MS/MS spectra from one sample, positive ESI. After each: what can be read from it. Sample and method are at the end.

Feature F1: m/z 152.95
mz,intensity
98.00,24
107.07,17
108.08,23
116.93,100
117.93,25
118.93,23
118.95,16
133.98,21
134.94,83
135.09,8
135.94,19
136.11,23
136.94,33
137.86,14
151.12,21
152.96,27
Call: Best ion formula, uncertain: C3H6BrO2+. This scan alone may not settle the call. Observed at 66 s.

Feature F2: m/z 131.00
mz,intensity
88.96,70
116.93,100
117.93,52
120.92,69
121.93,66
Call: Likely inorganic or metal-containing ion. (p = 0.65). Observed at 113 s.

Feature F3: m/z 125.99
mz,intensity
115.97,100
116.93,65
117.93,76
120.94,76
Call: Likely inorganic or metal-containing ion. (p = 0.80). Observed at 166 s.

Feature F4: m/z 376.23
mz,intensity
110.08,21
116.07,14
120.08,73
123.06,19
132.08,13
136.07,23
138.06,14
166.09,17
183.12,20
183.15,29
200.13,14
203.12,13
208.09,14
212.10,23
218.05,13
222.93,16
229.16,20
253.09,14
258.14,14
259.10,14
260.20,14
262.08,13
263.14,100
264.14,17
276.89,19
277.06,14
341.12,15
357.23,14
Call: Best ion formula, uncertain: C20H30N3O4+. The call may need more than this one scan. Observed at 206 s.

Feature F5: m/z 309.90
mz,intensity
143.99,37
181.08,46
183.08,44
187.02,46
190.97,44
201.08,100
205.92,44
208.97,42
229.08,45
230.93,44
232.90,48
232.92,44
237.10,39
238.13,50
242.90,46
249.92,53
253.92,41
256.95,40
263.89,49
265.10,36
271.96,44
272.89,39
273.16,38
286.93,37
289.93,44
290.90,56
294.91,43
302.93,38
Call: Likely inorganic or metal-containing ion. (p = 0.65). Observed at 283 s.

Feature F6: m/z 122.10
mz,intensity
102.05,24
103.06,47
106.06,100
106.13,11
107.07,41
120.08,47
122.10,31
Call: Composition C8H12N+; not identified further. Observed at 401 s.

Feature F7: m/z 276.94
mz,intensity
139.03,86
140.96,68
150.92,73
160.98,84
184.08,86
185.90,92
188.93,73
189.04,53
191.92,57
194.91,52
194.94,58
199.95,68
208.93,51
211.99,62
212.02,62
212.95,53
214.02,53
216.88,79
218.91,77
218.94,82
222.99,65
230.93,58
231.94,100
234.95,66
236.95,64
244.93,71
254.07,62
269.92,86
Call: Likely inorganic or metal-containing ion. (p = 0.65). Observed at 450 s.

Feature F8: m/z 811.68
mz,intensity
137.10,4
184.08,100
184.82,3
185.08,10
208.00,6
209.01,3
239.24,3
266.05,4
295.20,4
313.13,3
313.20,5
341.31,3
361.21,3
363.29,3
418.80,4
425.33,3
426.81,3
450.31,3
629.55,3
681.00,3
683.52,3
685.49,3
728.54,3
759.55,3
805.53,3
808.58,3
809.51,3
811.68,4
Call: Tentatively the lipid SM 42:3;O2 (C47H91N2O6P, [M+H]+). This scan alone may not settle the call. (p = 0.64). Observed at 490 s.

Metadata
Organism: Homo sapiens
MS platform: maXis
Study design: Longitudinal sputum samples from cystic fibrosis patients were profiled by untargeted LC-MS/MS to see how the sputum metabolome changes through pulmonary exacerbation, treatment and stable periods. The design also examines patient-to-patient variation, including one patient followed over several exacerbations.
Clinical group: cystic fibrosis
Method: Bruker maXis qTOF, positive mode, LC-MS/MS
Material: sputum
Extract: ethyl acetate then methanol
Study: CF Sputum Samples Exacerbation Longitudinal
Keywords: cystic fibrosis, sputum
Accession: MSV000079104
